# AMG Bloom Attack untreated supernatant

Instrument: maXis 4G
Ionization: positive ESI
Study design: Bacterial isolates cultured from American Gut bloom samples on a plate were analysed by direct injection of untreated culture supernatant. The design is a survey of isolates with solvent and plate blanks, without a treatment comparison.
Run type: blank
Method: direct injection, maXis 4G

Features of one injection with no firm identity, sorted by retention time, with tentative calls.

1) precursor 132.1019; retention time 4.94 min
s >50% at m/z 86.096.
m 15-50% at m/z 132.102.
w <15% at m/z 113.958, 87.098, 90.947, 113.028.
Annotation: C6H14NO2+; most likely C6H13NO2 as [M+H]+. No structure assigned. Likely class: Carboxylic acids and derivatives.
Peaks: 132.102: precursor; 86.096: C5H12N+ loss of CH2O2
Ranked candidates for C6H13NO2 [M+H]+: Leucine, CC(C)CC(N)C(=O)O, p=0.26; something else, p=0.74

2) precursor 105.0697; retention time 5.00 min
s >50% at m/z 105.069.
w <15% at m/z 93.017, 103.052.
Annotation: Best ion formula, uncertain: C8H9+. This scan alone may not settle the call.

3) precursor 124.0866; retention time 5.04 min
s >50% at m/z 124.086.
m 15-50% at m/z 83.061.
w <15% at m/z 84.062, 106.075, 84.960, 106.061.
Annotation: Best ion formula, uncertain: C6H10N3+. This scan alone may not settle the call.

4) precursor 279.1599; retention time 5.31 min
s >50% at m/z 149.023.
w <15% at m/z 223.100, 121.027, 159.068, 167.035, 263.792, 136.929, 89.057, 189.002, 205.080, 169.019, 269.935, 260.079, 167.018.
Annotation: C16H23O4+; most likely C16H22O4 as [M+H]+. No structure assigned. Likely class: Benzene and substituted derivatives.
Peaks: 167.035: C8H7O4+; 149.023: C8H5O3+
Ranked candidates for C16H22O4 [M+H]+: Diisobutyl phthalate, CC(C)COC(=O)c1ccccc1C(=O)OCC(C)C, p=0.10; Dibutyl terephthalate, CCCCOC(=O)c1ccc(C(=O)OCCCC)cc1, p=0.05; Butyl isobutyl phthalate, CCCCOC(=O)c1ccccc1C(=O)OCC(C)C, p=0.03; something else, p=0.82

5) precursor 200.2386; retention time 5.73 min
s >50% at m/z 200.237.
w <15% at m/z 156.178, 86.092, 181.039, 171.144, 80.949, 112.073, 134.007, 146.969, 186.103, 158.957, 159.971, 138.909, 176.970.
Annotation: Best ion formula, uncertain: C13H30N+. This scan alone may not settle the call.

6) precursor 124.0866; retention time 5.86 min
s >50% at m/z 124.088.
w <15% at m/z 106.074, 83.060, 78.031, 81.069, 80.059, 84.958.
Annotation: Ion formula C6H10N3+; adduct and structure open. This scan alone may not settle the call.

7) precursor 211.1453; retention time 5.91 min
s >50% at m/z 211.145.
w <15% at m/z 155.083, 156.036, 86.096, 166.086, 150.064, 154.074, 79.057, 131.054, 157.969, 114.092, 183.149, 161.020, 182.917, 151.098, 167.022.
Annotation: C11H19N2O2+; most likely C11H18N2O2 as [M+H]+. No structure assigned.

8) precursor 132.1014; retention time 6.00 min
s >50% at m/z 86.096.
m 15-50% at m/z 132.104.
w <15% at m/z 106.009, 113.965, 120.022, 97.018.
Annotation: Best ion formula, uncertain: C6H14NO2+.
Peaks: 86.096: C5H12N+ loss of CH2O2
